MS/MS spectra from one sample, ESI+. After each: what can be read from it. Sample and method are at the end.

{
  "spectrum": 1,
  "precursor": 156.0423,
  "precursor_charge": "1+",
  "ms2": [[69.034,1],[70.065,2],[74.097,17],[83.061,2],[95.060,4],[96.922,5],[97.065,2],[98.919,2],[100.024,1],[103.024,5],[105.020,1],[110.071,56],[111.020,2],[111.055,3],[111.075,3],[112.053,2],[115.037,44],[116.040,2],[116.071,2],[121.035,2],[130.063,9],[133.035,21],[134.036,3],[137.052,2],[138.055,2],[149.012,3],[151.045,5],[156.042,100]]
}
Ion formula probably C3H11NO4P+. The call may need more than this one scan. Much of the strong signal is not assigned to this ion. Retention time: 0.3 min.

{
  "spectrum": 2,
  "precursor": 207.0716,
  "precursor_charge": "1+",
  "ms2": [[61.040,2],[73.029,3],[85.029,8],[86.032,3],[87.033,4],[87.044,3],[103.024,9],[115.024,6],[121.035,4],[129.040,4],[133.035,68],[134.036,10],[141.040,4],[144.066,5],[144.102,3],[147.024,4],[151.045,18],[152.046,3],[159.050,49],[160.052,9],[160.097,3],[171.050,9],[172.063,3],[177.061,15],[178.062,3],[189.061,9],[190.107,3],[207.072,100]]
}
Neutral losses: H2O to 189.061, CH2O to 177.061, 2 H2O to 171.050. Retention time: 0.3 min.

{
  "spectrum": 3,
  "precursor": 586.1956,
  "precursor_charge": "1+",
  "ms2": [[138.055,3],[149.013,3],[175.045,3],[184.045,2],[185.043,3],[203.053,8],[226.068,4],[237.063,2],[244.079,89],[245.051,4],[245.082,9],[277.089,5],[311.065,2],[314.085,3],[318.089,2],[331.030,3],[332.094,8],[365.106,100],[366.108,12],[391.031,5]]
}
Ion formula probably C20H37NNaO17+. Retention time: 0.3 min.
Fragment ions: 391.031 C8H16NaO16+; 365.106 C12H22NaO11+; 332.094 C11H19NNaO9+; 277.089 C9H18NaO8+; 244.079 C8H15NNaO6+; 226.068 C8H13NNaO5+; 203.053 C6H12NaO6+

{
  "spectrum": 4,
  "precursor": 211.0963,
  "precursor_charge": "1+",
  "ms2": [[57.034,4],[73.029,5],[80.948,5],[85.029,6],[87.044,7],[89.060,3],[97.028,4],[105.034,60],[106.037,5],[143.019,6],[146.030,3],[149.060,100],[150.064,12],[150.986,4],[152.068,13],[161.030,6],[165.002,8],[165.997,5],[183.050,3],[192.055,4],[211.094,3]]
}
[M+H]+ of C11H14O4; a weak lead is 2-(2-Hydroxyethoxy)ethyl benzoate, O=C(OCCOCCO)c1ccccc1 or something close to it. Likely class: Benzene and substituted derivatives. Retention time: 0.2 min.
Fragment ions: 149.060 C9H9O2+ (C2H6O2 lost); 105.034 C7H5O+; 87.044 C4H7O2+; 85.029 C4H5O2+; 73.029 C3H5O2+
Structure candidates for C11H14O4 [M+H]+, most likely first: 2-(2-Hydroxyethoxy)ethyl benzoate, O=C(OCCOCCO)c1ccccc1 (42%); something else (58%)

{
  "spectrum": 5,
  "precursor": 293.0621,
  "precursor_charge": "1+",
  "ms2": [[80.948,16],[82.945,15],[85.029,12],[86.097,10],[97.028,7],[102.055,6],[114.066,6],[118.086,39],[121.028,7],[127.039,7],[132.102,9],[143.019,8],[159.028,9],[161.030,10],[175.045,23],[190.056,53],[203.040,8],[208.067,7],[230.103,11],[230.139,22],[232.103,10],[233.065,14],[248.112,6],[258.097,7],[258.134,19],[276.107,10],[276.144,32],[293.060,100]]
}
By mass alone: 102.055 C4H8NO2+, 86.097 C5H12N+, 85.029 C4H5O2+. Commonly read as 86.097 (leucine or isoleucine immonium), though other structures fit. Retention time: 0.3 min.

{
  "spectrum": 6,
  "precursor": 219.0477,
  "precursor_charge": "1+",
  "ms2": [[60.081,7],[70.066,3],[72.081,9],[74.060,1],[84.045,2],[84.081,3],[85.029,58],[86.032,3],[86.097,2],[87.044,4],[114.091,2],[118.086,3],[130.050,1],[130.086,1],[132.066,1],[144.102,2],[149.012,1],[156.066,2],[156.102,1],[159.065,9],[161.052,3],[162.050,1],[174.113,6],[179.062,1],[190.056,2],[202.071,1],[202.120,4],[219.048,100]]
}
Likely formula C6H12O7 ([M+Na]+, ion C6H12NaO7+). Retention time: 0.3 min.
Fragment ions: 219.048 C6H12NaO7+ precursor; 87.044 C4H7O2+; 85.029 C4H5O2+
Structure candidates for C6H12O7 [M+Na]+, most likely first: 6-hydroperoxycyclohexane-1,2,3,4,5-pentol, OOC1C(O)C(O)C(O)C(O)C1O (5%); 6-(hydroperoxymethyl)oxane-2,3,4,5-tetrol, OOCC1OC(O)C(O)C(O)C1O (5%); 1-(dioxiran-3-yl)pentane-1,2,3,4,5-pentol, OCC(O)C(O)C(O)C(O)C1OO1 (5%); 2-hydroperoxy-6-(hydroxymethyl)oxane-3,4,5-triol, OCC1OC(OO)C(O)C(O)C1O (3%); something else (82%)

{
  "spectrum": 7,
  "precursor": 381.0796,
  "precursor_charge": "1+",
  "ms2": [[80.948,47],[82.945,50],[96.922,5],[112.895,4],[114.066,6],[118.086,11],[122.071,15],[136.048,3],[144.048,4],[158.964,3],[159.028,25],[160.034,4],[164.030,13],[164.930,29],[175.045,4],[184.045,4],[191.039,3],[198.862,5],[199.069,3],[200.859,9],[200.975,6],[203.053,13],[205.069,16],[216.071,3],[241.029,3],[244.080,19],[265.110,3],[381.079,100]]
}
Ion formula probably C12H22KO11+. This scan alone may not settle the call. Retention time: 0.3 min.

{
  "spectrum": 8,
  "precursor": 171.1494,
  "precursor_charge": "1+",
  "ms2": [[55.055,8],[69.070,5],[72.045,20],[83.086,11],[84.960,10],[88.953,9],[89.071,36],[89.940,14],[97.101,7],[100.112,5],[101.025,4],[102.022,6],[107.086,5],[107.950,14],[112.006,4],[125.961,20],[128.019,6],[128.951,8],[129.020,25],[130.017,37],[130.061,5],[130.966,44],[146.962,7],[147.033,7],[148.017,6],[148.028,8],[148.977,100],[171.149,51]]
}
Ion formula probably C9H19N2O+. Much of the strong signal is not assigned to this ion. Retention time: 0.2 min.

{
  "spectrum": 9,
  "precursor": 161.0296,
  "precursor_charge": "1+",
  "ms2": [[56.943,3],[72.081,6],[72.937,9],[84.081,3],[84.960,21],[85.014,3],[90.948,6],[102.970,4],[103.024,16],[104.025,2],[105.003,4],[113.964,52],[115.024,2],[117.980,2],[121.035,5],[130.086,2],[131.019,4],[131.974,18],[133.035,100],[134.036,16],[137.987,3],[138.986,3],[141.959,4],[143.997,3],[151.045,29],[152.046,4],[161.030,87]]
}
Probably not a sample metabolite as such: magnesium adduct ion, MgC4H9O5+. This scan alone may not settle the call. Retention time: 0.2 min.

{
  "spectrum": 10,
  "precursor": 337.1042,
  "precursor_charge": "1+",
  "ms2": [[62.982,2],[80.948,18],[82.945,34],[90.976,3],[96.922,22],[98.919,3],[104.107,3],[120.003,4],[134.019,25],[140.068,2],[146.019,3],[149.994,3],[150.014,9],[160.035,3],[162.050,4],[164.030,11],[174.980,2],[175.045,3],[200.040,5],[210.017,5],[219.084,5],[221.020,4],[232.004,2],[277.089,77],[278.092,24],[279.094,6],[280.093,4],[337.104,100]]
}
Ion formula probably C18H18NaO5+. Another ion of the same compound would help confirm this. Much of the strong signal is not assigned to this ion. Retention time: 0.3 min.

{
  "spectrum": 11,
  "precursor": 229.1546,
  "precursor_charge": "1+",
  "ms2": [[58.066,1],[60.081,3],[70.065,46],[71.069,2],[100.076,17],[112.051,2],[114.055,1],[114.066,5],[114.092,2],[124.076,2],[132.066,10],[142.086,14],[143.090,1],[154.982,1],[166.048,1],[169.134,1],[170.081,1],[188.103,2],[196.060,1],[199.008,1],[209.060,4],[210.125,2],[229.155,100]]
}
[M]+ of C11H21N2O3; best candidate, uncertain: Tmap, CC(C(=O)N1CCCC1C(=O)[O-])[N+](C)(C)C. Retention time: 0.4 min.
Fragment ions: 229.155 C11H21N2O3+ precursor; 142.086 C7H12NO2+ (C4H9NO lost); 132.066 C5H10NO3+ (C6H11N lost); 100.076 C5H10NO+; 70.065 C4H8N+; 60.081 C3H10N+
Structure candidates for C11H20N2O3 [M]+, most likely first: Tmap, CC(C(=O)N1CCCC1C(=O)[O-])[N+](C)(C)C (64%); something else (36%)

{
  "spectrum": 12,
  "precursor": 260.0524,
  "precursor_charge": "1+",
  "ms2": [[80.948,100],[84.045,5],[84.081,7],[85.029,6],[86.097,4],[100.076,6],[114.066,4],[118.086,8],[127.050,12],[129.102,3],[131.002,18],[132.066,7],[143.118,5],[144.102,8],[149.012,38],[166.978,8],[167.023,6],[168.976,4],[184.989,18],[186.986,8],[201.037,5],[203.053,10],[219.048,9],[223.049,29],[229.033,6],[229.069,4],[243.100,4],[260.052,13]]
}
Ion formula probably C6H15NO8P+. This scan alone may not settle the call. Much of the strong signal is not assigned to this ion. Retention time: 0.3 min.

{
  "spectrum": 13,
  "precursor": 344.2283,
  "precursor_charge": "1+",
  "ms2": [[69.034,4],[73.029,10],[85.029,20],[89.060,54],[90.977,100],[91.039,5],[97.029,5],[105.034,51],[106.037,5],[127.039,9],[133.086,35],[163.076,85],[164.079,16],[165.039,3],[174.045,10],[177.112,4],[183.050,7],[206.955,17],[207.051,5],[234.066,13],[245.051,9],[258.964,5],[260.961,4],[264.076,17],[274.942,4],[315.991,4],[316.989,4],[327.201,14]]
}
Ion formula probably C14H34NO8+. Retention time: 0.2 min.
Fragment ions: 327.201 C14H31O8+ (NH3 lost); 183.050 C5H11O7+; 177.112 C8H17O4+; 163.076 C10H11O2+; 133.086 C6H13O3+; 127.039 C6H7O3+; 105.034 C7H5O+; 97.029 C5H5O2+; 91.039 C3H7O3+; 89.060 C4H9O2+; 85.029 C4H5O2+; 73.029 C3H5O2+

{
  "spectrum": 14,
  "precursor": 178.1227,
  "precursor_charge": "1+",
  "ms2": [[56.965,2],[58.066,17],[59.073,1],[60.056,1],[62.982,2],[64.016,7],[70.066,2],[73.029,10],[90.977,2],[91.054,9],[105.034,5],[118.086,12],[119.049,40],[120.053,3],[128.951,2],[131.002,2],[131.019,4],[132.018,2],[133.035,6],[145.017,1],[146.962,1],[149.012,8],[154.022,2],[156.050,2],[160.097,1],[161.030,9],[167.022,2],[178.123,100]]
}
Likely trimethyl(phenacyl)azanium, C[N+](C)(C)CC(=O)c1ccccc1 (C11H16NO, [M]+). Retention time: 0.2 min.
Fragment ions: 178.123 C11H16NO+ precursor; 119.049 C8H7O+ from *CC(=O)c1ccccc1; 105.034 C7H5O+ benzoyl; 91.054 C7H7+ (C4H9NO lost); 70.066 C4H8N+; 58.066 C3H8N+ dimethyliminium
Structure candidates for C11H16NO [M]+, most likely first: trimethyl(phenacyl)azanium, C[N+](C)(C)CC(=O)c1ccccc1 (70%); something else (30%)

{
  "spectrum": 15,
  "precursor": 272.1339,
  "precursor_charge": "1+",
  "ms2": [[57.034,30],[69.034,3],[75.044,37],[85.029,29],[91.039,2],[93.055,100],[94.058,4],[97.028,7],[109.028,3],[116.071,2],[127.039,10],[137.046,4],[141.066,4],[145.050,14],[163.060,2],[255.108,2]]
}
[M+NH4]+ of C9H18O8; a weak lead is 2-(alpha-galactosyl)glycerol, OCC(CO)OC1OC(CO)C(O)C(O)C1O or something close to it. Likely class: Glycerolipids. Retention time: 0.3 min.
Fragment ions: 145.050 C6H9O4+; 127.039 C6H7O3+; 97.028 C5H5O2+; 93.055 C3H9O3+; 85.029 C4H5O2+; 75.044 C3H7O2+; 57.034 C3H5O+
Structure candidates for C9H18O8 [M+NH4]+, most likely first: 2-(alpha-galactosyl)glycerol, OCC(CO)OC1OC(CO)C(O)C(O)C1O (58%); OCC(O)COC1OC(CO)C(O)C(O)C1O (19%); something else (23%)

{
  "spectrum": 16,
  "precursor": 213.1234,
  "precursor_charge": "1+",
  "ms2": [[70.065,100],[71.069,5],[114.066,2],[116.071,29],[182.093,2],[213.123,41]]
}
[M+H]+ of C10H16N2O3; probably Pro-Pro, O=C(O)C1CCCN1C(=O)C1CCCN1 or a near isomer. Likely class: Carboxylic acids and derivatives. Retention time: 0.4 min.
Fragment ions: 213.123 C10H17N2O3+ precursor; 116.071 C5H10NO2+ (C5H7NO lost); 70.065 C4H8N+
Structure candidates for C10H16N2O3 [M+H]+, most likely first: Pro-Pro, O=C(O)C1CCCN1C(=O)C1CCCN1 (74%); something else (26%)

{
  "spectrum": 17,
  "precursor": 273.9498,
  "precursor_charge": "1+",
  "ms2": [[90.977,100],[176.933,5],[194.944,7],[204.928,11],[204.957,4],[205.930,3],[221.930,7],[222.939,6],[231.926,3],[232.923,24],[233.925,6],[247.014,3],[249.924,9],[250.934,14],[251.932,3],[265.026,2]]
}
Reads as inorganic or metal-containing ion. Retention time: 0.2 min.

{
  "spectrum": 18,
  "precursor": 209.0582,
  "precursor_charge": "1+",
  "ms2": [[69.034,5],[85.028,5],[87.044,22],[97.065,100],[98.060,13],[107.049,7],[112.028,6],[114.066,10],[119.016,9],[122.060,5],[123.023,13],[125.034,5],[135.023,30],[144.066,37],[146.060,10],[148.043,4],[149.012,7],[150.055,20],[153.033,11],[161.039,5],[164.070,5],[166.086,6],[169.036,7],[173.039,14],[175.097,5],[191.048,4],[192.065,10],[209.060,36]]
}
Probably not a sample metabolite as such: calcium adduct ion, CaC8H13N2O2+. Retention time: 0.4 min.

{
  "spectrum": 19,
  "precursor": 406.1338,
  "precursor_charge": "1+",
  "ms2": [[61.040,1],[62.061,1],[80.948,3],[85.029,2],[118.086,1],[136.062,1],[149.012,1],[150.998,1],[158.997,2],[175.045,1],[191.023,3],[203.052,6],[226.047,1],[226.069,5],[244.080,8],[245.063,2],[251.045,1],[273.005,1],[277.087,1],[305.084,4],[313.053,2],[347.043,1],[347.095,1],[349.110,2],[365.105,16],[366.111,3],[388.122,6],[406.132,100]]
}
Likely formula C14H25NO11 ([M+Na]+, ion C14H25NNaO11+). Retention time: 0.3 min.
Fragment ions: 406.132 C14H25NNaO11+ precursor; 388.122 C14H23NNaO10+ (H2O lost); 365.105 C12H22NaO11+ (C2H3N lost); 349.110 C12H22NaO10+ (C2H3NO lost); 347.095 C12H20NaO10+ (C2H5NO lost); 305.084 C10H18NaO9+; 245.063 C8H14NaO7+; 244.080 C8H15NNaO6+; 226.069 C8H13NNaO5+; 203.052 C6H12NaO6+; 191.023 C9H5NO4+•; 118.086 C5H12NO2+; 85.029 C4H5O2+; 62.061 C2H8NO+
Structure candidates for C14H25NO11 [M+Na]+, most likely first: beta-GalNAc-(1->4)-Gal, CC(=O)NC1C(OC2C(CO)OC(O)C(O)C2O)OC(CO)C(O)C1O (6%); Gal.beta.1-4GlcNAc, CC(=O)NC1C(O)OC(CO)C(OC2OC(CO)C(O)C(O)C2O)C1O (4%); something else (90%)

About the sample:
Species: Homo sapiens
Acquired on: Q Exactive
Method: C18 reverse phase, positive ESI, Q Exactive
Extract: ethanol-water (9:1)
Time: day 3
Material: feces
